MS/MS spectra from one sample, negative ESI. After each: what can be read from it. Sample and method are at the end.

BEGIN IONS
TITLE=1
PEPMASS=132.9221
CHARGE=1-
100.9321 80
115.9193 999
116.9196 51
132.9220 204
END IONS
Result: Reads as inorganic or metal-containing ion. A better scan would help confirm this. Eluted at 38.5 min. Collision energy 21.5.

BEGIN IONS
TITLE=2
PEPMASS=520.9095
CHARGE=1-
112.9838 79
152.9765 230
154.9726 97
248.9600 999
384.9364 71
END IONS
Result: Reads as inorganic or metal-containing ion. Eluted at 38.1 min. Collision energy 21.5.

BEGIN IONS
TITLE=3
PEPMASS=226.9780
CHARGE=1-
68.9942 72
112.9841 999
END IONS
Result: Reads as inorganic or metal-containing ion. A better scan would help confirm this. Eluted at 38.2 min. Collision energy 21.5.

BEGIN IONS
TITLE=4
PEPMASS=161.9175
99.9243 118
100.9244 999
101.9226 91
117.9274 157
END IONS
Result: Reads as inorganic or metal-containing ion. The spectrum may be mixed. Eluted at 38.5 min. Collision energy 21.5.

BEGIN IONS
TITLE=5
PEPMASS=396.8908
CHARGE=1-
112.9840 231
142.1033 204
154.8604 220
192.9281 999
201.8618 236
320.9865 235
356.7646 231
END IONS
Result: Reads as inorganic or metal-containing ion. Eluted at 38.4 min. Collision energy 21.5.

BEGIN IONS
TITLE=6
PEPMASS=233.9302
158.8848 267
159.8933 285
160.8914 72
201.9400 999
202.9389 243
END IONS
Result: Reads as inorganic or metal-containing ion. Eluted at 38.4 min. Collision energy 21.5.

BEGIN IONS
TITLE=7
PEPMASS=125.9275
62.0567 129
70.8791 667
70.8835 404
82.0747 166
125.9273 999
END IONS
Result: Reads as inorganic or metal-containing ion. Eluted at 38.5 min. Collision energy 21.5.

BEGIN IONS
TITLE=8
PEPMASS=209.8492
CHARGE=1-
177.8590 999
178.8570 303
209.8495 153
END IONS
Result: Reads as inorganic or metal-containing ion. Eluted at 38.3 min. Collision energy 21.5.

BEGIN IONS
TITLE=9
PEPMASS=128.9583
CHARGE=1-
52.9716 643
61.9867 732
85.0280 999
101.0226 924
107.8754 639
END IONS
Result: Reads as inorganic or metal-containing ion. A better scan would help confirm this. The spectrum may be mixed. Eluted at 38.1 min. Collision energy 21.5.

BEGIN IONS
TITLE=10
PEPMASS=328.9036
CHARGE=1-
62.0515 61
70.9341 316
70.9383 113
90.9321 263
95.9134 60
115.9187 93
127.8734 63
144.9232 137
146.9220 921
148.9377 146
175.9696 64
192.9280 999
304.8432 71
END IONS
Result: Reads as inorganic or metal-containing ion. Eluted at 38.4 min. Collision energy 21.5.

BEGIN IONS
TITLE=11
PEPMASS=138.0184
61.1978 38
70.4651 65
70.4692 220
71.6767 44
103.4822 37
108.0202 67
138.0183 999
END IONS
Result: Reads as inorganic or metal-containing ion. A better scan would help confirm this. Eluted at 38.3 min. Collision energy 21.5.

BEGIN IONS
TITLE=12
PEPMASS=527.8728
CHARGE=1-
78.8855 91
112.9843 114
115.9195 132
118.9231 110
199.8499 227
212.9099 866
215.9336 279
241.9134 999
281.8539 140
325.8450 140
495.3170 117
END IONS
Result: Reads as inorganic or metal-containing ion. Eluted at 38.3 min. Collision energy 21.5.

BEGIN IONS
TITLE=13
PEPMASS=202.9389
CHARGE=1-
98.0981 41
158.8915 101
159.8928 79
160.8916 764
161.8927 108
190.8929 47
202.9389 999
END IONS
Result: Reads as inorganic or metal-containing ion. Eluted at 38.3 min. Collision energy 21.5.

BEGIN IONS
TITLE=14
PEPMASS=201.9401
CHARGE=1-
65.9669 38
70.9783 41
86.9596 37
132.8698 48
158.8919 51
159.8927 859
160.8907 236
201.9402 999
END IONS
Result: Reads as inorganic or metal-containing ion. Eluted at 38.3 min. Collision energy 21.5.

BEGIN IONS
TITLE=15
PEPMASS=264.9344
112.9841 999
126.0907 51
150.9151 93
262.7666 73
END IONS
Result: Reads as inorganic or metal-containing ion. Eluted at 38.4 min. Collision energy 21.5.

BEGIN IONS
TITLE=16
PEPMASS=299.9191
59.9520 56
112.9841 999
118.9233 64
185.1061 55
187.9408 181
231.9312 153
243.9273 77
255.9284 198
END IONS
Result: Reads as inorganic or metal-containing ion. Eluted at 38.3 min. Collision energy 21.5.

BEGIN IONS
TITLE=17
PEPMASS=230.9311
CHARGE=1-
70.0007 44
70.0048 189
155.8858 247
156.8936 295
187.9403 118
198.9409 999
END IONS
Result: Reads as inorganic or metal-containing ion. Eluted at 38.4 min. Collision energy 21.5.

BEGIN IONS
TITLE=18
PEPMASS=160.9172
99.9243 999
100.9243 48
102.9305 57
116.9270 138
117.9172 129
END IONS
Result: Reads as inorganic or metal-containing ion. Eluted at 38.5 min. Collision energy 21.5.

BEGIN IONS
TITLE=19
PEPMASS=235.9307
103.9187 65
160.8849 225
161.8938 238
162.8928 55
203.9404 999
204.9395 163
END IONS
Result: Reads as inorganic or metal-containing ion. Eluted at 38.4 min. Collision energy 21.5.

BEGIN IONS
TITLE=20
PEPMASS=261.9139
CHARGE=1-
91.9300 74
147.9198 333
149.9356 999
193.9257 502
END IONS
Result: Reads as inorganic or metal-containing ion. Eluted at 38.4 min. Collision energy 21.5.

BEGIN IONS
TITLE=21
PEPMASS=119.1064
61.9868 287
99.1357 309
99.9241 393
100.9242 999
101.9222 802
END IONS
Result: Reads as inorganic or metal-containing ion. A better scan would help confirm this. The spectrum may be mixed. Eluted at 38.3 min. Collision energy 21.5.

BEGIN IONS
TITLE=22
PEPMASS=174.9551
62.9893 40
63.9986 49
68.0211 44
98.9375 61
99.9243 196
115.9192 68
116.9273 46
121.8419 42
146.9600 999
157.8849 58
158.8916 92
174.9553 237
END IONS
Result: Reads as inorganic or metal-containing ion. A better scan would help confirm this. Eluted at 38.4 min. Collision energy 21.5.

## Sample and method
Source: Solanum lycopersicum
Instrument: Thermo Q Exactive Plus Orbitrap
Preparation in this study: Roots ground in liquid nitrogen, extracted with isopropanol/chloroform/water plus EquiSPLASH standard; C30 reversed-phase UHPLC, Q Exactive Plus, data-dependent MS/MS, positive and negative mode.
This injection: treatment: hypoxia (48 h waterlogging); material: roots; method: C30 reversed phase, negative mode; strain: Moneymaker; extract: isopropanol/chloroform/methanol lipid extraction
Project: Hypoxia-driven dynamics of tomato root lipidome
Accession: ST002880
